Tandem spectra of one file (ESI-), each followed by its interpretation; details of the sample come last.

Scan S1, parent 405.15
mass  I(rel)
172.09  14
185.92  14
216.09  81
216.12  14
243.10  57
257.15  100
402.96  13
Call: Tentative composition C21H25O8-. A better scan would help confirm this.

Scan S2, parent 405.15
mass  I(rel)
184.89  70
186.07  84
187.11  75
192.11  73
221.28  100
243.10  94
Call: Tentative composition C21H25O8-. A better scan would help confirm this.

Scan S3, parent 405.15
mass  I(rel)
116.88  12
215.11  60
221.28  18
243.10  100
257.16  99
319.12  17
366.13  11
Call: Tentative composition C21H25O8-. Confidence 0.58.

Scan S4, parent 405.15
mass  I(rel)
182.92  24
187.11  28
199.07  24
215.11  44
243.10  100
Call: Tentative composition C21H25O8-. Confidence 0.89.

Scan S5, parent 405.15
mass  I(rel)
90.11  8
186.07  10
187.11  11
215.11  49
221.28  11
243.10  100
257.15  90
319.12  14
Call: Tentative composition C21H25O8-. Confidence 0.58.

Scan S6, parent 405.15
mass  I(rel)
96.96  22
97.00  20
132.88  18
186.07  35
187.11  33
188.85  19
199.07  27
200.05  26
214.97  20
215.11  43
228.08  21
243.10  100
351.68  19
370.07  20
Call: Tentative composition C21H25O8-.

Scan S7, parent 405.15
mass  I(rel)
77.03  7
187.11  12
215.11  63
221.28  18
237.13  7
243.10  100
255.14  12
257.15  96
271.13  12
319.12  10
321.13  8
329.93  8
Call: Tentative composition C21H25O8-. Confidence 0.58.

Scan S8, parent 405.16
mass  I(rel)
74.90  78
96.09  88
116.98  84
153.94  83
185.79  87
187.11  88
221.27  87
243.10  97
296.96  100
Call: Tentative composition C21H25O8-. A better scan would help confirm this.

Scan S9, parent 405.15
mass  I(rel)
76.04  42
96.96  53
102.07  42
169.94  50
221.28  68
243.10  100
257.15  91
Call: Tentative composition C21H25O8-. A better scan would help confirm this.

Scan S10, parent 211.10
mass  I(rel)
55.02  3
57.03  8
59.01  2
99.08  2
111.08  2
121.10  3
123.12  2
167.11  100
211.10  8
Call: Ion C11H15O4-, likely [M-H]- of C11H16O4; structure open.

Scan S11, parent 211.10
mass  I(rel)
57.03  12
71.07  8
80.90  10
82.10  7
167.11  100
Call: Composition C11H15O4-; not identified further. A better scan would help confirm this.

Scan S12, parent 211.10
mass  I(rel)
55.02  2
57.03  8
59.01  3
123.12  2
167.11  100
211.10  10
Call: Ion C11H15O4-, likely [M-H]- of C11H16O4; structure open.

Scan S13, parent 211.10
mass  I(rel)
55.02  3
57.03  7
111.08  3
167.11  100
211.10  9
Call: Ion C11H15O4-, likely [M-H]- of C11H16O4; structure open.

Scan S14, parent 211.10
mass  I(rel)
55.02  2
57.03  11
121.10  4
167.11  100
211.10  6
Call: Ion C11H15O4-, likely [M-H]- of C11H16O4; structure open.

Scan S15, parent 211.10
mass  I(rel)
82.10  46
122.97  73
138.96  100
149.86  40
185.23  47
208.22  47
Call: Composition C11H15O4-; not identified further. A better scan would help confirm this.
